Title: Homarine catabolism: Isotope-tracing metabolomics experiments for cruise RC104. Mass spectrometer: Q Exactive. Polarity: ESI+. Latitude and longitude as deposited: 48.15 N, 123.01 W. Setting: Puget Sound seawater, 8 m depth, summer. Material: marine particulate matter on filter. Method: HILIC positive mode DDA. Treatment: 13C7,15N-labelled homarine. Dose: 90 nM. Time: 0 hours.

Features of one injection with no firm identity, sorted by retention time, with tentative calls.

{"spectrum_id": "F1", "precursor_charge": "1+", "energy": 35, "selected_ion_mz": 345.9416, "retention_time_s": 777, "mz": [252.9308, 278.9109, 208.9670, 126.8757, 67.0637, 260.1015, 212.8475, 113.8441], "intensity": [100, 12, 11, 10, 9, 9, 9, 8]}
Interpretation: Reads as inorganic or metal-containing ion.

{"spectrum_id": "F2", "precursor_charge": "1+", "energy": 35, "selected_ion_mz": 87.0922, "retention_time_s": 779, "mz": [70.0658, 87.0922, 53.0394, 58.0659], "intensity": [100, 23, 4, 3], "ann": ["C4H8N+ (loss of NH3)", "C4H11N2+ (precursor)", "", ""]}
Interpretation: C4H11N2+; most likely C4H10N2 as [M+H]+. No structure assigned.

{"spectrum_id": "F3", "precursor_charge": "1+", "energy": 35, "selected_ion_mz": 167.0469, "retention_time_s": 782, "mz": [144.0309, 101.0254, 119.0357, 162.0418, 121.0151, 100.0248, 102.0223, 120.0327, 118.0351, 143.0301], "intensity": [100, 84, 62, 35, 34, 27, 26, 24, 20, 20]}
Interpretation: No confident formula. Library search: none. The spectrum may be mixed.

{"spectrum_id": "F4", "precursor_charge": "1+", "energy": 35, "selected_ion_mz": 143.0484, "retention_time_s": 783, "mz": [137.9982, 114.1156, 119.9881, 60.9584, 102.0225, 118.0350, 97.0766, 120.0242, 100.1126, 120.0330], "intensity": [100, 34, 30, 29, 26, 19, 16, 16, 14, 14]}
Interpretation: No confident formula. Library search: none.

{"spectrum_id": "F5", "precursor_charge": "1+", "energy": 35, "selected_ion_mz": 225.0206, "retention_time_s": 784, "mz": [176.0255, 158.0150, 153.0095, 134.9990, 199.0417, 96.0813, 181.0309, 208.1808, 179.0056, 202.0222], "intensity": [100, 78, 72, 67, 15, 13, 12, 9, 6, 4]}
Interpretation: Precursor loses CO2 to 181.0309. No confident formula. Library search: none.

{"spectrum_id": "F6", "precursor_charge": "1+", "energy": 35, "selected_ion_mz": 104.0709, "retention_time_s": 785, "mz": [60.0816, 58.0659, 104.0711, 86.0607, 57.0342, 62.9297], "intensity": [100, 26, 24, 19, 7, 5], "ann": ["C3H10N+ (loss of CO2)", "C3H8N+ (loss of CH2O2)", "C4H10NO2+ (precursor)", "C4H8NO+ (loss of H2O)", "C3H5O+ (loss of CH5NO)", ""]}
Interpretation: Likely 3-aminoisobutanoic acid, CC(CN)C(=O)O (C4H9NO2, [M+H]+). Class: Carboxylic acids and derivatives. The spectrum may be mixed.
Structure candidates for C4H9NO2 [M+H]+, most likely first: 3-aminoisobutanoic acid, CC(CN)C(=O)O 72%; other 28%

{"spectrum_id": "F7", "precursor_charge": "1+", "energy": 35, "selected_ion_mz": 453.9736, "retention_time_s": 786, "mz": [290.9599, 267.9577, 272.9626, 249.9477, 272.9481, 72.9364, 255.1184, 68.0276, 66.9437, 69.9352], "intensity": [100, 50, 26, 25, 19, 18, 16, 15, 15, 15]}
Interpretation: Reads as inorganic or metal-containing ion.

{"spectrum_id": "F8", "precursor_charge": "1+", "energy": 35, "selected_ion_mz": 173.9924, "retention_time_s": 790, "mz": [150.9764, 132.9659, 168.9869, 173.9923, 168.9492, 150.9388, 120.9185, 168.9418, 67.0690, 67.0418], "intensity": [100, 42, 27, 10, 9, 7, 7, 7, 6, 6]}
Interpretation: Reads as inorganic or metal-containing ion.
